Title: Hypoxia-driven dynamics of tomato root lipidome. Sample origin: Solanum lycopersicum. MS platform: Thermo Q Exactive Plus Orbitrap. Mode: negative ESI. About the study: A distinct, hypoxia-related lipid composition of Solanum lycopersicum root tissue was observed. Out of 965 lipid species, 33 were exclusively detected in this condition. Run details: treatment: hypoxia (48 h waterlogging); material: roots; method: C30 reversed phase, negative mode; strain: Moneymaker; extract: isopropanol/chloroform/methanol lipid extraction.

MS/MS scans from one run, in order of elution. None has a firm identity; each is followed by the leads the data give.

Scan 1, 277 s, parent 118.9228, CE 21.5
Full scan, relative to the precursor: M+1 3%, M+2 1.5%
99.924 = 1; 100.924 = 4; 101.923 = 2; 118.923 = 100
Reads as inorganic or metal-containing ion. Estimated probability 0.80.

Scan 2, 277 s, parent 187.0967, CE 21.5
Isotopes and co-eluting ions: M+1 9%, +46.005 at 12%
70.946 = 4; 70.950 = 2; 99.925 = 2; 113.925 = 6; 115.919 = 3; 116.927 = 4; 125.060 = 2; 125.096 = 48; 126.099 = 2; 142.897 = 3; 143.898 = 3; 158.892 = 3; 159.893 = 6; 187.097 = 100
Reads as inorganic or metal-containing ion. A better scan would help confirm this. Estimated probability 0.78.

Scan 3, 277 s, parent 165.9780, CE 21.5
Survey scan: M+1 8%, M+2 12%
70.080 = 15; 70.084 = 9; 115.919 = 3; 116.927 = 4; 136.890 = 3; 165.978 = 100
Reads as inorganic or metal-containing ion. A better scan would help confirm this. Estimated probability 0.78.

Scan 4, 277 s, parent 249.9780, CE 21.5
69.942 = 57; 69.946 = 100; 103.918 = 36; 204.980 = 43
Reads as inorganic or metal-containing ion. Estimated probability 0.80.

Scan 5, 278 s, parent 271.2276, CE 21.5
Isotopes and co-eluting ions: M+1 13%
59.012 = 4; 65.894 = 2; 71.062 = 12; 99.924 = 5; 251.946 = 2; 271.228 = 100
Best ion formula, uncertain: C16H31O3-. A better scan would help confirm this.

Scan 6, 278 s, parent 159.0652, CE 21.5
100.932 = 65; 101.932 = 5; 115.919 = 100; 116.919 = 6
Reads as inorganic or metal-containing ion. Estimated probability 0.80. The spectrum may be mixed.

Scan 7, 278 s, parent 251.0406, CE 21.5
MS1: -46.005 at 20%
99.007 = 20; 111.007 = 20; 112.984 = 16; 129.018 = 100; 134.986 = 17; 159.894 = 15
Best ion formula, uncertain: C8H11O9-. A better scan would help confirm this.

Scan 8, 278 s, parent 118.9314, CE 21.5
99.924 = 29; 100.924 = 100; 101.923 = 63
Reads as inorganic or metal-containing ion. Estimated probability 0.80. The spectrum may be mixed.
